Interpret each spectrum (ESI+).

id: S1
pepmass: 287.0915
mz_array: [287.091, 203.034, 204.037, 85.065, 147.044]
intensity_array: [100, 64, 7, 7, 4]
label: ["precursor", "C11H7O4+ (*Oc1c2ccoc2cc2oc(=O)ccc12)", null, "C5H9O+ (*CC1OC1(C)C)", "C9H7O2+"]
ID: Likely Oxypeucedanin, CC1(C)OC1COc1c2ccoc2cc2oc(=O)ccc12 (C16H14O5, [M+H]+). Retention time: 5.1 min.
Structure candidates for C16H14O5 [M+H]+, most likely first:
- Oxypeucedanin, CC1(C)OC1COc1c2ccoc2cc2oc(=O)ccc12 0.86
- Pabulenol, C=C(C)C(O)COc1c2ccoc2cc2oc(=O)ccc12 0.03
- something else 0.11

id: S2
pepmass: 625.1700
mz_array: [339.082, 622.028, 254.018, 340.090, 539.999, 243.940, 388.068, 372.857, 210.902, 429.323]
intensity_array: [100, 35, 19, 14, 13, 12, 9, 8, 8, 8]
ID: Tentative composition C33H30NaO11+. A better scan would help confirm this. Retention time: 5.1 min.
Structure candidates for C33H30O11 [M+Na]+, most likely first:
- COc1c2c(c(OCC3OC3(C)C)c3occc13)OC1(C=C2)OC(COc2c3ccoc3cc3oc(=O)ccc23)C(C)(C)O1 0.08
- C=C(C)C(COc1c2occc2c(OC)c2ccc(=O)oc12)OC(C)(C)C(O)COc1c2ccoc2cc2oc(=O)ccc12 0.04
- something else 0.88

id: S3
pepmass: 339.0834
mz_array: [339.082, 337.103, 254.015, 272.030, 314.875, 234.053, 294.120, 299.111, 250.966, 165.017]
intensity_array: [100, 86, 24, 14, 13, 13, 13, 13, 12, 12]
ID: Tentative composition C17H16NaO6+. Much of the strong signal is not assigned to this ion. Retention time: 5.1 min.

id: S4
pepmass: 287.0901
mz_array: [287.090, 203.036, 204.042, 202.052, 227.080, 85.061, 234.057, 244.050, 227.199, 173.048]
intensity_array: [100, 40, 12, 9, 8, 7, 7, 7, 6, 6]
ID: Composition C16H15O5+; not identified further. A better scan would help confirm this. Retention time: 5.1 min.

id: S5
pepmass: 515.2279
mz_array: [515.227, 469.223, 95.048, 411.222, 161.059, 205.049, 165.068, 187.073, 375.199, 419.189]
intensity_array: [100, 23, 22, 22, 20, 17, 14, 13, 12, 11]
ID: Tentative composition C28H35O9+. Retention time: 5.2 min.

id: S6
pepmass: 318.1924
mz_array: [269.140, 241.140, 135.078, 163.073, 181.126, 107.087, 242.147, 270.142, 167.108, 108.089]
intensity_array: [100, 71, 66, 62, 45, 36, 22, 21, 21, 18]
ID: Composition C15H28NO6+; not identified further. A better scan would help confirm this. Much of the strong signal is not assigned to this ion. Retention time: 5.7 min.

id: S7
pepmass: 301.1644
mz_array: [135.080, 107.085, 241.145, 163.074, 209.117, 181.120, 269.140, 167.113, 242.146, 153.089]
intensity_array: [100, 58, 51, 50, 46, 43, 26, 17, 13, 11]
label: ["C9H11O+", "C8H11+", null, "C10H11O2+", "C12H17O3+ loss of C3H8O3", null, null, null, null, null]
ID: Ion C15H25O6+, likely [M+H]+ of C15H24O6; structure open. A better scan would help confirm this. Retention time: 5.7 min.

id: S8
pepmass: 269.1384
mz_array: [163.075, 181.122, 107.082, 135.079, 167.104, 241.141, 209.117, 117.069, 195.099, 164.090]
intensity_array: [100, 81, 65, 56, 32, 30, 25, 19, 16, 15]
label: ["C10H11O2+", "C11H17O2+ loss of C3H4O3", null, "C9H11O+", null, "C13H21O4+ loss of CO", "C12H17O3+ loss of C2H4O2", "C9H9+", null, null]
ID: Ion C14H21O5+, likely [M+H]+ of C14H20O5; structure open. A better scan would help confirm this. Retention time: 5.7 min.

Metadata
Species: Citrus medica
Acquired on: maXis 4G
Preparation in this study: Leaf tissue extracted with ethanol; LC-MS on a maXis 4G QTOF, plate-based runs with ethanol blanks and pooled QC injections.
Extract: ethanol
Material: leaf
Strain: Citron
Data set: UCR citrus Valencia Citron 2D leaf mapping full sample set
